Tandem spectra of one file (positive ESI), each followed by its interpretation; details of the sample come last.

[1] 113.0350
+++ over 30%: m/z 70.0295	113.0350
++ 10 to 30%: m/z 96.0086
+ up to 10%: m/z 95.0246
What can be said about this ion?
[M+H]+ of C4H4N2O2; probably Uracil, O=c1cc[nH]c(=O)[nH]1 or a near isomer. Class: Diazines. Retention time: 74 s.
Possible structures for C4H4N2O2 [M+H]+ (probability): Uracil, O=c1cc[nH]c(=O)[nH]1, p=40%; not listed, p=60%
Annotated peaks: 113.0350 C4H5N2O2+ (precursor); 96.0086 C4H2NO2+ (loss of NH3); 95.0246 C4H3N2O+ (loss of H2O); 70.0295 C3H4NO+ (loss of HNCO)

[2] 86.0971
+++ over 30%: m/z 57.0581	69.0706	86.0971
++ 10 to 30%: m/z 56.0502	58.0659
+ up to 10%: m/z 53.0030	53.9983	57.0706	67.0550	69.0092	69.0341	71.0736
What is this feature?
Mass differences fit NH3 to 69.0706, C2H4 to 58.0659. Retention time: 75 s.

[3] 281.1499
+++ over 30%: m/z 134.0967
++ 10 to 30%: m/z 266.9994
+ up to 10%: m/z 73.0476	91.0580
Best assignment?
C14H21N2O4+; most likely C14H20N2O4 as [M+H]+. No structure assigned. Class: Carboxylic acids and derivatives. Retention time: 77 s.
Possible structures for C14H20N2O4 [M+H]+ (probability): CNC(Cc1ccccc1)C(=O)NC(C(=O)O)C(C)O, p=14%; 2-[[4-(dimethylamino)phenyl]methylamino]pentanedioic acid, CN(C)c1ccc(CNC(CCC(=O)O)C(=O)O)cc1, p=7%; not listed, p=79%
Annotated peaks: 134.0967 C9H12N+

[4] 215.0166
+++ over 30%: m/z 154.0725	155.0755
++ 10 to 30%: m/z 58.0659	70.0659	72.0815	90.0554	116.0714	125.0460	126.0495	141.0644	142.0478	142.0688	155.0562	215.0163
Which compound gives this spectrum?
No confident match or formula. Retention time: 75 s.

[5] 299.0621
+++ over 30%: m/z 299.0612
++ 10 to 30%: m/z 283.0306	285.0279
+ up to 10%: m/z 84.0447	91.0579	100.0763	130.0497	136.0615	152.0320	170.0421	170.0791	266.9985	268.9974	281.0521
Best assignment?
Mass differences fit H2O to 281.0521. Small ions: 84.0447 C4H6NO+. Retention time: 75 s.

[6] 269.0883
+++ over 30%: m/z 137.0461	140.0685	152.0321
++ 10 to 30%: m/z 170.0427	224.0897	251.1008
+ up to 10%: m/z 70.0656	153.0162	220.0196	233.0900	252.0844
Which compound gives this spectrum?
Composition C10H13N4O5+; not identified further. A better scan would help confirm this. Retention time: 80 s.

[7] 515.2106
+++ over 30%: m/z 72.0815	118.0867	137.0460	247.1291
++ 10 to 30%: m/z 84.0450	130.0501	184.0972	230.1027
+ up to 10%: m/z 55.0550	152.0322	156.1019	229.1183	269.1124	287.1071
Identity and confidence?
Small ions: 137.0460 C5H5N4O+, 130.0501 C5H8NO3+, 118.0867 C5H12NO2+, 84.0450 C4H6NO+. Retention time: 79 s.

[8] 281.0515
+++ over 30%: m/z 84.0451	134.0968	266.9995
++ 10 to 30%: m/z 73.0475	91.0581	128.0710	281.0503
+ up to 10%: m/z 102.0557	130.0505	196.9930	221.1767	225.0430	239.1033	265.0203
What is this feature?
Likely metal adduct ion. Retention time: 74 s.

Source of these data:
Organism: Synechococcus elongatus
MS platform: Q Exactive HF
Preparation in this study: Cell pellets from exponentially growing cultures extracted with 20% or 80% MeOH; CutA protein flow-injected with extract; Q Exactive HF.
Extract: 20% methanol
Treatment: CutA protein flow injection
Genotype: cutA knockout
Data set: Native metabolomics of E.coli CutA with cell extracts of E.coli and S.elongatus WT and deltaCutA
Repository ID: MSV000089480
